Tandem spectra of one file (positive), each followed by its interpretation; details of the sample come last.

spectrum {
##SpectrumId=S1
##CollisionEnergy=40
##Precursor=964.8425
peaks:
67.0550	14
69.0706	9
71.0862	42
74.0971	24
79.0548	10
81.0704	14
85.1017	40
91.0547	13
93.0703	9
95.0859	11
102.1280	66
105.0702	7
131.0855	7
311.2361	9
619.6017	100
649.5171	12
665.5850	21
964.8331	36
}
By mass alone: 131.0855 C10H11+, 105.0702 C8H9+, 102.1280 C6H16N+, 95.0859 C7H11+, 93.0703 C7H9+, 91.0547 C7H7+, 85.1017 C6H13+, 81.0704 C6H9+, 79.0548 C6H7+, 74.0971 C4H12N+, 71.0862 C5H11+, 69.0706 C5H9+, 67.0550 C5H7+. The spectrum may be mixed. RT = 1011 s

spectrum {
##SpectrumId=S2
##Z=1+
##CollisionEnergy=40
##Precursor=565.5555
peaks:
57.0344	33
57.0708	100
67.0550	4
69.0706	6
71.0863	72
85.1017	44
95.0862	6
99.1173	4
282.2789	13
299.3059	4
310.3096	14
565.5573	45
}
Formula candidates: C37H73O3+, score 0.84. If right, neutral C37H72O3, [M+H]+. Assuming C37H73O3+: fragment formulas: 99.1173 C7H15+, 95.0862 C7H11+, 85.1017 C6H13+, 71.0863 C5H11+, 69.0706 C5H9+, 67.0550 C5H7+, 57.0708 C4H9+, 57.0344 C3H5O+. RT = 1008 s

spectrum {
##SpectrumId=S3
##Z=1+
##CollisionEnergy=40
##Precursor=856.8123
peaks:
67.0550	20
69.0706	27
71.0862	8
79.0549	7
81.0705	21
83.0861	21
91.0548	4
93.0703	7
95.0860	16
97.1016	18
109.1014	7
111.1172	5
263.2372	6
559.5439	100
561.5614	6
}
By mass alone: 111.1172 C8H15+, 109.1014 C8H13+, 97.1016 C7H13+, 95.0860 C7H11+, 93.0703 C7H9+, 83.0861 C6H11+, 81.0705 C6H9+, 79.0549 C6H7+, 71.0862 C5H11+, 69.0706 C5H9+, 67.0550 C5H7+. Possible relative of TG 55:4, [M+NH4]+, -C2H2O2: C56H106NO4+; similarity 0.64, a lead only. RT = 1004 s

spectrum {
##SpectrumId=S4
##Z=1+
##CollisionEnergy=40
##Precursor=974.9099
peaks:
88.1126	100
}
Ion formula probably C62H120NO6+. A better scan would help confirm this. Confidence 0.80. RT = 1000 s

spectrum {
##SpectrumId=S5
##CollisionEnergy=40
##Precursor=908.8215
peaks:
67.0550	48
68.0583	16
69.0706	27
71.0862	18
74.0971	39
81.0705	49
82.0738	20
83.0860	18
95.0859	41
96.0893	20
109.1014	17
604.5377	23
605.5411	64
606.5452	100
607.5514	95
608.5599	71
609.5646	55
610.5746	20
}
By mass alone: 109.1014 C8H13+, 95.0859 C7H11+, 83.0860 C6H11+, 81.0705 C6H9+, 74.0971 C4H12N+, 71.0862 C5H11+, 69.0706 C5H9+, 67.0550 C5H7+. The spectrum may be mixed. RT = 999 s

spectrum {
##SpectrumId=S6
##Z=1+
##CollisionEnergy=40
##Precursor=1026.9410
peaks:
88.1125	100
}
Ion formula probably C66H124NO6+. Confidence 0.60. RT = 1002 s

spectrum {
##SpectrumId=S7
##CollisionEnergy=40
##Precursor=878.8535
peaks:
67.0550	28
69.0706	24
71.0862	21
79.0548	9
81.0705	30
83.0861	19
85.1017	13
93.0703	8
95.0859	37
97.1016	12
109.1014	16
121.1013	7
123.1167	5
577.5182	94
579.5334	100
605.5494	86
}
By mass alone: 121.1013 C9H13+, 109.1014 C8H13+, 97.1016 C7H13+, 95.0859 C7H11+, 93.0703 C7H9+, 85.1017 C6H13+, 83.0861 C6H11+, 81.0705 C6H9+, 79.0548 C6H7+, 71.0862 C5H11+, 69.0706 C5H9+, 67.0550 C5H7+. The spectrum may be mixed. RT = 1007 s

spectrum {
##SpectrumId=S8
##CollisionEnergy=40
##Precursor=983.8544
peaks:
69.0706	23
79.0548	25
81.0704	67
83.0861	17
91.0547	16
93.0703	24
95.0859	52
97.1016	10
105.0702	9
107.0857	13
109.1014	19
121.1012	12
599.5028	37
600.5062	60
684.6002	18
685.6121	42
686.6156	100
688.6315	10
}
By mass alone: 121.1012 C9H13+, 109.1014 C8H13+, 107.0857 C8H11+, 105.0702 C8H9+, 97.1016 C7H13+, 95.0859 C7H11+, 93.0703 C7H9+, 91.0547 C7H7+, 83.0861 C6H11+, 81.0704 C6H9+, 79.0548 C6H7+, 69.0706 C5H9+. Possible markers: 91.0547 (benzyl or tropylium). The spectrum may be mixed. RT = 1001 s

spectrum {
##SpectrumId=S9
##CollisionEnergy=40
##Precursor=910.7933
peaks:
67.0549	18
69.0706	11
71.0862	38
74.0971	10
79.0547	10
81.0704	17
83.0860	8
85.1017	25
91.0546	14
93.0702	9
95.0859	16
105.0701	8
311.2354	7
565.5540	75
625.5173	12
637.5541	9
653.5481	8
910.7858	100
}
Ion formula probably C57H106NaO6+. The spectrum may be mixed. RT = 996 s

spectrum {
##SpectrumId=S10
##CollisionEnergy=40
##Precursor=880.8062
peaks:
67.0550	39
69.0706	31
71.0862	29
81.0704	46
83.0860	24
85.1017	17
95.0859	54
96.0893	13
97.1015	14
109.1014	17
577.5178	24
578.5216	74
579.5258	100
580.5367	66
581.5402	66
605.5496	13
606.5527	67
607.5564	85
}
By mass alone: 109.1014 C8H13+, 97.1015 C7H13+, 95.0859 C7H11+, 85.1017 C6H13+, 83.0860 C6H11+, 81.0704 C6H9+, 71.0862 C5H11+, 69.0706 C5H9+, 67.0550 C5H7+. The spectrum may be mixed. RT = 1000 s

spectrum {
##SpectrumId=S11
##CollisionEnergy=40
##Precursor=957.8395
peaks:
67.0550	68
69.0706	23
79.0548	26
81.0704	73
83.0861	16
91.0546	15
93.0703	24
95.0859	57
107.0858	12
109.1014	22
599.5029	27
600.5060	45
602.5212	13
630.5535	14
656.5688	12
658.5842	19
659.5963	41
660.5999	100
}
By mass alone: 109.1014 C8H13+, 107.0858 C8H11+, 95.0859 C7H11+, 93.0703 C7H9+, 91.0546 C7H7+, 83.0861 C6H11+, 81.0704 C6H9+, 79.0548 C6H7+, 69.0706 C5H9+, 67.0550 C5H7+. The spectrum may be mixed. RT = 1001 s

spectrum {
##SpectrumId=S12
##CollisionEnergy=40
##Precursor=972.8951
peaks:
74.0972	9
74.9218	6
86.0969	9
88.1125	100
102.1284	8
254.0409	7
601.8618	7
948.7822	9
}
Ion formula probably C62H118NO6+. Likely class: Glycerolipids. Confidence 0.79. RT = 1000 s

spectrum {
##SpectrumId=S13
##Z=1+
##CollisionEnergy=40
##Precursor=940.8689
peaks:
67.0550	21 C5H7+
69.0706	31 C5H9+
71.0863	23 C5H11+
79.0549	7 C6H7+
81.0705	26 C6H9+
83.0861	22 C6H11+
85.1018	11 C6H13+
88.1125	13
93.0704	10 C7H9+
95.0859	22 C7H11+
97.1015	19 C7H13+
109.1014	11 C8H13+
594.5882	8
595.5924	11
599.5006	17
641.5882	12 C43H77O3+
643.6016	100 C43H79O3+
645.6156	12
}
Ion C61H114NO5+, likely [M+NH4]+ of C61H110O5; structure open. Likely class: Glycerolipids. Confidence 0.81. RT = 1009 s

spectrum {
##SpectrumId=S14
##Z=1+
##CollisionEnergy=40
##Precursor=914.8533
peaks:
67.0550	24 C5H7+
69.0706	29 C5H9+
71.0863	24 C5H11+
79.0549	9 C6H7+
81.0705	27 C6H9+
83.0861	23 C6H11+
85.1017	14 C6H13+
93.0705	7 C7H9+
95.0860	19 C7H11+
97.1016	16 C7H13+
109.1014	8 C8H13+
589.5558	12 C39H73O3+
599.5033	6
601.5182	9 C39H69O4+
615.5712	20 C41H75O3+
617.5862	100 C41H77O3+
641.5883	6 C43H77O3+
643.5999	10
}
Ion formula probably C59H112NO5+. This ion alone may not settle the call. Confidence 0.80. RT = 1007 s

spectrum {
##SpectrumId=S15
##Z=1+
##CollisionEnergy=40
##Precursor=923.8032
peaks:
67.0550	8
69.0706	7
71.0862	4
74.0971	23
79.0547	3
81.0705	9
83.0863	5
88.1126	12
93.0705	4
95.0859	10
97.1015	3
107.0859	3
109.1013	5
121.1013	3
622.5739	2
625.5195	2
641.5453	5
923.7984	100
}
By mass alone: 121.1013 C9H13+, 109.1013 C8H13+, 107.0859 C8H11+, 97.1015 C7H13+, 95.0859 C7H11+, 93.0705 C7H9+, 88.1126 C5H14N+, 83.0863 C6H11+, 81.0705 C6H9+, 79.0547 C6H7+, 74.0971 C4H12N+, 71.0862 C5H11+, 69.0706 C5H9+, 67.0550 C5H7+. RT = 1005 s

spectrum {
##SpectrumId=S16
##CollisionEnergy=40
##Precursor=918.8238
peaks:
67.0550	27 C5H7+
69.0706	21 C5H9+
71.0862	7 C5H11+
79.0548	10 C6H7+
81.0704	30 C6H9+
83.0860	15 C6H11+
93.0703	10 C7H9+
95.0859	30 C7H11+
97.1015	10 C7H13+
109.1014	13 C8H13+
121.1012	8 C9H13+
591.5336	8 C38H71O4+
603.5341	57 C39H71O4+
605.5496	8 C39H73O4+
617.5494	13 C40H73O4+
619.5649	100 C40H75O4+
631.5646	7 C41H75O4+
645.5803	7 C42H77O4+
}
Ion formula probably C61H108NO4+. This ion alone may not settle the call. Confidence 0.67. The spectrum may be mixed. RT = 1002 s

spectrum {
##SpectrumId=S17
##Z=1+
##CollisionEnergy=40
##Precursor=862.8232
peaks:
67.0549	24 C5H7+
69.0706	25 C5H9+
71.0863	58 C5H11+
79.0549	9 C6H7+
81.0704	27 C6H9+
83.0861	27 C6H11+
85.1016	40 C6H13+
88.1126	17
93.0702	9 C7H9+
95.0859	24 C7H11+
97.1019	8 C7H13+
109.1012	9 C8H13+
561.5245	15 C37H69O3+
563.5436	31 C37H71O3+
565.5551	100 C37H73O3+
575.5016	23
577.5167	24
589.5552	66 C39H73O3+
}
Ion formula probably C55H108NO5+. RT = 1010 s

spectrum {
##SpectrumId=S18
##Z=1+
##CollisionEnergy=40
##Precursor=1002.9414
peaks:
85.1017	19 C6H13+
88.1126	33
102.1281	100
}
Ion formula probably C64H124NO6+. A better scan would help confirm this. Confidence 0.82. RT = 1008 s

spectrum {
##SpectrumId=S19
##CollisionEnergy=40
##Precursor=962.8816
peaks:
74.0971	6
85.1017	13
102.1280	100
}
By mass alone: 102.1280 C6H16N+, 85.1017 C6H13+, 74.0971 C4H12N+. The spectrum may be mixed. RT = 997 s

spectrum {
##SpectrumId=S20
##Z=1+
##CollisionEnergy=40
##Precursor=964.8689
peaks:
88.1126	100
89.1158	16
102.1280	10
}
Composition C63H114NO5+; not identified further. A better scan would help confirm this. Confidence 0.97. The spectrum may be mixed. RT = 1005 s

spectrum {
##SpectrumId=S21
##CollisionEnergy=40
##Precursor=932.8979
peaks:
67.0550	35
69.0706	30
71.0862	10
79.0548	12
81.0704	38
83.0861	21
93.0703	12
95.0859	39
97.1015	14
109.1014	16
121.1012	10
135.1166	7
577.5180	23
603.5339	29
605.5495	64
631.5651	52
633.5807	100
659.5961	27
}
By mass alone: 135.1166 C10H15+, 121.1012 C9H13+, 109.1014 C8H13+, 97.1015 C7H13+, 95.0859 C7H11+, 93.0703 C7H9+, 83.0861 C6H11+, 81.0704 C6H9+, 79.0548 C6H7+, 71.0862 C5H11+, 69.0706 C5H9+, 67.0550 C5H7+. The spectrum may be mixed. RT = 1009 s

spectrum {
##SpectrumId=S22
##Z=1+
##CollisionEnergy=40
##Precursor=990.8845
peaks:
69.0706	11 C5H9+
81.0704	6 C6H9+
83.0860	9 C6H11+
85.1017	21 C6H13+
88.1125	27
95.0859	6 C7H11+
97.1016	9 C7H13+
102.1280	100
645.6171	30 C43H81O3+
691.6019	6 C47H79O3+
}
Ion formula probably C65H116NO5+. Confidence 0.57. The spectrum may be mixed. RT = 1009 s

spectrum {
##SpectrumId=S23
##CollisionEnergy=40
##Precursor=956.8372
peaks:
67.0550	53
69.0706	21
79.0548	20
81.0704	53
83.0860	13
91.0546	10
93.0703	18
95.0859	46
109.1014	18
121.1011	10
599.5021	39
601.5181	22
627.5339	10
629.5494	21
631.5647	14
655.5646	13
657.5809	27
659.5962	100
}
By mass alone: 121.1011 C9H13+, 109.1014 C8H13+, 95.0859 C7H11+, 93.0703 C7H9+, 91.0546 C7H7+, 83.0860 C6H11+, 81.0704 C6H9+, 79.0548 C6H7+, 69.0706 C5H9+, 67.0550 C5H7+. The spectrum may be mixed. RT = 1000 s

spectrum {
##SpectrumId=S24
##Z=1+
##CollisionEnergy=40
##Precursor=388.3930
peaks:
58.0660	29 C3H8N+
60.0817	5 C3H10N+
88.1127	26 C5H14N+
89.0602	6
91.0547	79 C7H7+
102.1280	5 C6H16N+
119.0857	33 C9H11+
133.0857	4
296.3307	18 C20H42N+ (C7H8 lost)
388.3929	100 C27H50N+ precursor
}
[M]+ of C27H50N; probably N-Benzyldimethylstearyl ammonium, CCCCCCCCCCCCCCCCCC[N+](C)(C)Cc1ccccc1 or a near isomer. Likely class: Benzene and substituted derivatives. Confidence 0.80. RT = 1005 s.
Ranked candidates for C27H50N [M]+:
  N-Benzyldimethylstearyl ammonium, CCCCCCCCCCCCCCCCCC[N+](C)(C)Cc1ccccc1: 0.80
  hexadecyl-dimethyl-(1-phenylpropan-2-yl)azanium, CCCCCCCCCCCCCCCC[N+](C)(C)C(C)Cc1ccccc1: 0.12
  not listed: 0.08

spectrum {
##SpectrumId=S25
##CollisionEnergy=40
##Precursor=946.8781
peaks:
67.0550	78 C5H7+
69.0709	65 C5H9+
79.0550	30 C6H7+
81.0704	100 C6H9+
82.0736	27
83.0859	28 C6H11+
88.1124	99
93.0704	32 C7H9+
95.0859	79 C7H11+
102.1281	24
109.1015	24 C8H13+
618.5530	49
619.5547	33 C39H73NO4+•
631.5636	30
646.5786	61 C41H76NO4+
647.5858	72 C41H77NO4+•
648.5978	29 C41H78NO4+
649.6047	40
}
Composition C60H116NO6+; not identified further. A better scan would help confirm this. Confidence 0.92. RT = 1002 s

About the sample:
Organism: Mus musculus
Instrument: Thermo Q Exactive Plus Orbitrap
Material: heart
Genotype: Fgf21 floxed control (wild type)
Treatment: sham surgery (control)
Time: 2 weeks post-surgery
Method: positive ion mode, reversed phase C18
Sample: surgery: Sham
Project: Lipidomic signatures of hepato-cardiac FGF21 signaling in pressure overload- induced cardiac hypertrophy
